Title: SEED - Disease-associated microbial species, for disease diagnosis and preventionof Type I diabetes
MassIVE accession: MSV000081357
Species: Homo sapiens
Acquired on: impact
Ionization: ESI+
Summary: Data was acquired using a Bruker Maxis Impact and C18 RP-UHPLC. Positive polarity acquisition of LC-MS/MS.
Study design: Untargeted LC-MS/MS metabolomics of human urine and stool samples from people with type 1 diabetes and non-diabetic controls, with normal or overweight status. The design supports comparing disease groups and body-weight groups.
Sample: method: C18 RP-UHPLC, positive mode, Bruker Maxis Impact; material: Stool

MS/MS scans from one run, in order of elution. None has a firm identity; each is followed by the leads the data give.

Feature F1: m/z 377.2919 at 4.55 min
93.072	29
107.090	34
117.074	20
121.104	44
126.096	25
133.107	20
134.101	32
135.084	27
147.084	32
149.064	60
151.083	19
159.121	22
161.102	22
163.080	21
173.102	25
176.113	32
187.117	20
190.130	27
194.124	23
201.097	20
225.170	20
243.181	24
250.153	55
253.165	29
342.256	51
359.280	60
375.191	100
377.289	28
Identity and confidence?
Mass differences fit H2O to 359.280, H2O + NH3 to 342.256.

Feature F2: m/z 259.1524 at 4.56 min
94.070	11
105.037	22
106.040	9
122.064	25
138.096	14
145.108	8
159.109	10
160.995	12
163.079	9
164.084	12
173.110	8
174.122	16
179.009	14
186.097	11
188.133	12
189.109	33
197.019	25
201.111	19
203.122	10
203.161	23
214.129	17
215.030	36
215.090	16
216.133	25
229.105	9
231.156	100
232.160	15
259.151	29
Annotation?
Mass differences fit CO to 231.156. By mass alone: 174.122 C7H16N3O2+.

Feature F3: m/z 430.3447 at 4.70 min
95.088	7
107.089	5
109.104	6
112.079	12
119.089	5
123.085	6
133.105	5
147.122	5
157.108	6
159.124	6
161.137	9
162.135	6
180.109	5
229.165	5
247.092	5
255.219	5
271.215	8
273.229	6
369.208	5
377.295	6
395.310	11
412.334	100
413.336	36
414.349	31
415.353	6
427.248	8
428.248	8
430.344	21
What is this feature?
Tentative formulas, best first: C26H44N3O2+ (56% of fragment height). If right, neutral C26H43N3O2, [M+H]+. Under C26H44N3O2+: peaks explained: 412.334 C26H42N3O+, 395.310 C26H39N2O+, 377.295 C26H37N2+, 271.215 C18H27N2+. Mass differences fit H2O to 412.334, H2O + NH3 to 395.310.

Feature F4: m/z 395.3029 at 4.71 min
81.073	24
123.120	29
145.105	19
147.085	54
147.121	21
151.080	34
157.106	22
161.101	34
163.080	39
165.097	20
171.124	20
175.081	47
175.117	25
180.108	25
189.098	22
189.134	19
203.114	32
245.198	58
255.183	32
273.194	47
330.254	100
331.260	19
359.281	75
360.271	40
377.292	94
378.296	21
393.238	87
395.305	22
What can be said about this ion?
Mass differences fit H2O to 377.292, 2 H2O to 359.281.

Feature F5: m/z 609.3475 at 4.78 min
126.095	3
150.096	3
168.108	8
180.108	100
181.111	13
245.138	5
275.186	3
287.149	38	C18H20N2Na+
288.152	7
293.196	7	C18H26N2Na+
301.165	77	C19H22N2Na+
302.169	21
303.175	3
305.160	49	C18H22N2NaO+
306.164	10
357.290	5
374.318	5
392.329	4
410.341	2
607.355	3
609.342	3	C40H46N2NaO2+ precursor
Best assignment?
Tentative composition C40H46N2NaO2+. Another ion of the same compound would help confirm this.

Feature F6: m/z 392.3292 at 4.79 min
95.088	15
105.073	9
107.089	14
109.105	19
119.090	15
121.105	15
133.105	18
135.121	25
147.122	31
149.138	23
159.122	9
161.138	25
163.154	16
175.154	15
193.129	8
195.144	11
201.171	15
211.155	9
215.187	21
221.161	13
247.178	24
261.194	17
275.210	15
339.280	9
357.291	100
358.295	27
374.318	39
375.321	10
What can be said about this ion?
Mass differences fit H2O to 374.318, H2O + NH3 to 357.291. By mass alone: 163.154 C6H19N4O+.

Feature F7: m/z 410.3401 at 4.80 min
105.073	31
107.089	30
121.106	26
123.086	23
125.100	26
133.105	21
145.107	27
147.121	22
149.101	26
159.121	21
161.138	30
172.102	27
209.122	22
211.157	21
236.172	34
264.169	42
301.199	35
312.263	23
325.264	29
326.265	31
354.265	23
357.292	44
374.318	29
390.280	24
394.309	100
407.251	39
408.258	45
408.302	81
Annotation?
Mass differences fit 2 H2O to 374.318.

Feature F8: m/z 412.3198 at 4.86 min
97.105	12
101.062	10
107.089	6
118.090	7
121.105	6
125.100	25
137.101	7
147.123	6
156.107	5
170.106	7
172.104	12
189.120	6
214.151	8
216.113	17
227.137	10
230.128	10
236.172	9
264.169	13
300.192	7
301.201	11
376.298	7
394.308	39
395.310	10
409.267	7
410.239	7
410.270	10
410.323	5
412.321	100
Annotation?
Mass differences fit H2O to 394.308, 2 H2O to 376.298.

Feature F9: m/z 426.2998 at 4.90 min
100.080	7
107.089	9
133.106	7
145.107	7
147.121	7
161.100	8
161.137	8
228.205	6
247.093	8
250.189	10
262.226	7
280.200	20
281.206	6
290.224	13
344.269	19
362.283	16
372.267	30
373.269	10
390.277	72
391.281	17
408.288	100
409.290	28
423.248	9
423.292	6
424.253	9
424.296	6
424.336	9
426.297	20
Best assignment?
Tentative formulas, best first: C22H40N3O5+ (72% of fragment height). Mass differences fit H2O to 408.288, 2 H2O to 390.277, 3 H2O to 372.267, CH2O2 + H2O to 362.283.

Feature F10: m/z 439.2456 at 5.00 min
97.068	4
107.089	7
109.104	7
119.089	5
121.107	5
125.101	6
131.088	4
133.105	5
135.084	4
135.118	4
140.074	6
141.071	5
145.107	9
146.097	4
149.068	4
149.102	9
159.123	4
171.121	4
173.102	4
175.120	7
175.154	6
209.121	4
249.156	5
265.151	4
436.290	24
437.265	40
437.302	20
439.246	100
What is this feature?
By mass alone: 135.118 C10H15+.

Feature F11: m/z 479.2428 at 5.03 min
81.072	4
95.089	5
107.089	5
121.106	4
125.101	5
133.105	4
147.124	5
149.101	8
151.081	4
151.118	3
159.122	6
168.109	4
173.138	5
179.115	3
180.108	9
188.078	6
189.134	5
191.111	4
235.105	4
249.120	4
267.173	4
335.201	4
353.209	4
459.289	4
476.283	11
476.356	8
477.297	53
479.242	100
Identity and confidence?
By mass alone: 147.124 C5H15N4O+, 81.072 C6H9+.

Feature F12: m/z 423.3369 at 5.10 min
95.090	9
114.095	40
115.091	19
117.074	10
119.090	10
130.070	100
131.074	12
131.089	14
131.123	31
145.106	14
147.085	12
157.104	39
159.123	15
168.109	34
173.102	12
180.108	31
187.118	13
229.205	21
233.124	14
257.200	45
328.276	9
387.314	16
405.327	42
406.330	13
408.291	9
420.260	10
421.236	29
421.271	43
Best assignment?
Mass differences fit H2O to 405.327, 2 H2O to 387.314.

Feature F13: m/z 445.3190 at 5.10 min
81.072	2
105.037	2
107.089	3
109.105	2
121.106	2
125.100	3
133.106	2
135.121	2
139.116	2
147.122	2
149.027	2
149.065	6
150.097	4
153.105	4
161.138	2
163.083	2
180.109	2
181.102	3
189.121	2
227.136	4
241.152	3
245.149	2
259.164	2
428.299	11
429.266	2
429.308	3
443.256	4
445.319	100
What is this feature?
By mass alone: 81.072 C6H9+.

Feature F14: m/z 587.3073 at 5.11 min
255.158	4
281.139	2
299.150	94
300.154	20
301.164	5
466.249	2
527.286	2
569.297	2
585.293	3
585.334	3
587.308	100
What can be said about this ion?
Tentative formulas, best first: C30H43N4O8+ (90% of fragment height).

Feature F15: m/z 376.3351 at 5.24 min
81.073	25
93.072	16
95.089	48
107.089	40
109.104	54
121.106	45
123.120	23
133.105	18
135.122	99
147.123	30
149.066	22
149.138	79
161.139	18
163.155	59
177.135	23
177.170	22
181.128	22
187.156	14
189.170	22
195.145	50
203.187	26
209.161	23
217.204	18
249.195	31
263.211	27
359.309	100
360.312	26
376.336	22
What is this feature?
Mass differences fit NH3 to 359.309. By mass alone: 163.155 C6H19N4O+, 149.138 C5H17N4O+.

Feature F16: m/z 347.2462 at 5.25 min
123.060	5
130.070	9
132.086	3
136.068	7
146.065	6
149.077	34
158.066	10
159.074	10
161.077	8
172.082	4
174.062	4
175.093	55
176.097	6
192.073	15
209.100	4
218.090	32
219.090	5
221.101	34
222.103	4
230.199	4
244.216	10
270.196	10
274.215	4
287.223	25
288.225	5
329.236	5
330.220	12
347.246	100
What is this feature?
Mass differences fit NH3 to 330.220, C2H4O2 to 287.223.

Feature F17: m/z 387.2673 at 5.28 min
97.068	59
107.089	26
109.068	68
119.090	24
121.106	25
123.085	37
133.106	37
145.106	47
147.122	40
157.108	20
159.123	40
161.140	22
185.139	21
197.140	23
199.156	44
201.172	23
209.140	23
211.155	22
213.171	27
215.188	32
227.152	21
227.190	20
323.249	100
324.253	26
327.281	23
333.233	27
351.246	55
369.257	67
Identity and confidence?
Mass differences fit H2O to 369.257, 2 H2O to 351.246, 3 H2O to 333.233, CH2O2 + H2O to 323.249. By mass alone: 161.140 C6H17N4O+.

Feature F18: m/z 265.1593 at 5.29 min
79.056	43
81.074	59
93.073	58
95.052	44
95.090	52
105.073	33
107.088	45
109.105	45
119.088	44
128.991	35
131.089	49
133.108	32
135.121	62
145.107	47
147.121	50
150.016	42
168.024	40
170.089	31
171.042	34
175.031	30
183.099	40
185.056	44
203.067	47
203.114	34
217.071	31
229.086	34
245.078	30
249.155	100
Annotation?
By mass alone: 79.056 C6H7+.

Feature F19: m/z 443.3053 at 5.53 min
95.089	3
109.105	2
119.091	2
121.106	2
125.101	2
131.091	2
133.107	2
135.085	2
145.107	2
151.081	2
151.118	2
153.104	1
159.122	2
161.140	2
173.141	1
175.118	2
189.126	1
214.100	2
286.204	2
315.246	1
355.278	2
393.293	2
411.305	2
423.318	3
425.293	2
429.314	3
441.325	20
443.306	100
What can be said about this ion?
By mass alone: 161.140 C6H17N4O+, 153.104 C8H13N2O+.
